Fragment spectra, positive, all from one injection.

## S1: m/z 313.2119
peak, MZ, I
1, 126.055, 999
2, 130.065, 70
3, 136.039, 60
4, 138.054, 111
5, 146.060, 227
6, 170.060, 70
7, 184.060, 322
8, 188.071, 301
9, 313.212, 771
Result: Fragments with one fitting formula: 126.055 C6H8NO2+. No formula scored well. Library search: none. RT = 2.7 min

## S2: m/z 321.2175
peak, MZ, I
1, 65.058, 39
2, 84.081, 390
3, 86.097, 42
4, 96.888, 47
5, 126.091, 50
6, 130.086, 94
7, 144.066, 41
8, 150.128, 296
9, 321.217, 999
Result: Ranked ion formulas (unconfirmed): C18H29N2O3+ (84% of fragment height). The first would be C18H28N2O3 as [M+H]+. Under C18H29N2O3+: fragments: 150.128 C10H16N+, 144.066 C6H10NO3+, 130.086 C6H12NO2+, 126.091 C7H12NO+, 86.097 C5H12N+, 84.081 C5H10N+. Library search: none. RT = 2.7 min

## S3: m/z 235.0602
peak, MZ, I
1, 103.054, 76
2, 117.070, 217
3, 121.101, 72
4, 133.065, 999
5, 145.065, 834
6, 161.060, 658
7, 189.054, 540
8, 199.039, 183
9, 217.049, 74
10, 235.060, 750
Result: Likely formula C12H10O5 ([M+H]+, ion C12H11O5+). Confidence 0.85. RT = 2.7 min.
Peak formulas, by exact mass: 103.054 = C8H7+ | 117.070 = C9H9+ | 133.065 = C9H9O+ | 145.065 = C10H9O+ | 161.060 = C10H9O2+ | 189.054 = C11H9O3+ | 199.039 = C12H7O3+ | 217.049 = C12H9O4+ | 235.060 = precursor

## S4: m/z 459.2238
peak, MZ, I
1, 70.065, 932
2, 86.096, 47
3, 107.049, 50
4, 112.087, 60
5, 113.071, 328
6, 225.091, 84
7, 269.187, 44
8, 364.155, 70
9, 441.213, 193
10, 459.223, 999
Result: Neutral losses: H2O to 441.213. Ranked ion formulas (unconfirmed): C23H31N4O6+ (76% of fragment height). The first would be C23H30N4O6 as [M+H]+. Under C23H31N4O6+: peaks explained: 441.213 C23H29N4O5+, 364.155 C22H22NO4+, 269.187 C14H25N2O3+, 225.091 C15H13O2+, 113.071 C5H9N2O+, 112.087 C5H10N3+, 107.049 C7H7O+, 86.096 C5H12N+, 70.065 C4H8N+. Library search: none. RT = 2.7 min

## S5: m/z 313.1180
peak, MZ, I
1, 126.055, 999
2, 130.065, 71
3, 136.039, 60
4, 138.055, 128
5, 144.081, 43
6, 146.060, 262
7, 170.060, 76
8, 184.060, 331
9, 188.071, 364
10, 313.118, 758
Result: Tentatively Calipyridone C, Cc1cc(O)cc(=O)n1C(Cc1c[nH]c2ccccc12)C(=O)O (C17H16N2O4, [M+H]+). Confidence 0.52. RT = 2.7 min.
Peak formulas, by exact mass: 126.055 = C6H8NO2+ | 130.065 = C9H8N+ | 136.039 = C7H6NO2+ | 138.055 = C7H8NO2+ | 144.081 = C10H10N+ | 146.060 = C9H8NO+ | 170.060 = C11H8NO+ | 184.060 = C8H10NO4+ | 188.071 = C11H10NO2+ | 313.118 = precursor
Structure candidates for C17H16N2O4 [M+H]+, most likely first: 0.52 Calipyridone C, Cc1cc(O)cc(=O)n1C(Cc1c[nH]c2ccccc12)C(=O)O | 0.48 something else

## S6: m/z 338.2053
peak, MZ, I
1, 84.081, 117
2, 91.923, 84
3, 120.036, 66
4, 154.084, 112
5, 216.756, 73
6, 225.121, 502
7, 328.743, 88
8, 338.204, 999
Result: Likely formula C15H29N3O4 ([M+Na]+, ion C15H29N3NaO4+). This scan alone may not settle the call. Confidence 0.88. RT = 2.7 min.
Peak formulas, by exact mass: 84.081 = C5H10N+ | 154.084 = C6H13NNaO2+ | 225.121 = C9H18N2NaO3+ | 338.204 = precursor

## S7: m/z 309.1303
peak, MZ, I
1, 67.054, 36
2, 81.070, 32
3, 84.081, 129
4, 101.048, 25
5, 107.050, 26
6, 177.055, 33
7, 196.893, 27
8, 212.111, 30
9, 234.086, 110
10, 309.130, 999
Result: Fragments with one fitting formula: 107.050 C7H7O+, 84.081 C5H10N+, 81.070 C6H9+, 67.054 C5H7+. Commonly read as 84.081 (lysine or pipecolate immonium), though other structures fit. No formula scored well. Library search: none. RT = 2.7 min

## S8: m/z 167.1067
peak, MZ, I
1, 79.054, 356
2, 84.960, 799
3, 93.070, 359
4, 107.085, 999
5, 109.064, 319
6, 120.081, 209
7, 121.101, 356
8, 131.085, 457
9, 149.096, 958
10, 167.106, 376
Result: Neutral losses: H2O to 149.096, 2 H2O to 131.085, CH2O2 to 121.101, C2H4O2 to 107.085. Fragments with one fitting formula: 149.096 C10H13O+, 121.101 C9H13+, 120.081 C8H10N+, 107.085 C8H11+, 93.070 C7H9+, 79.054 C6H7+. Commonly read as 120.081 (phenylalanine immonium), though other structures fit. No formula scored well. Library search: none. RT = 2.7 min

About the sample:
Organism: Mus musculus
Acquired on: Q Exactive
Study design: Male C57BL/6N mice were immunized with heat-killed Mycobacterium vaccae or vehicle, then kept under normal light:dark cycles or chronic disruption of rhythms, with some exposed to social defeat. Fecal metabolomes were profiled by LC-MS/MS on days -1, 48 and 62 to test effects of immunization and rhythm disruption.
Setting: chronic disruption of rhythms
Method: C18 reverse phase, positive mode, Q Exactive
Latitude and longitude as deposited: 40.10 N, 107.25 W
Social defeat: SHC
Treatment: heat-killed Mycobacterium vaccae immunization (vs vehicle)
Material: feces
Time: day 48
Strain: C57BL/6N
Study: ONR Primary - Stool
Keywords: GNPS, stool, sleep, metabolomics
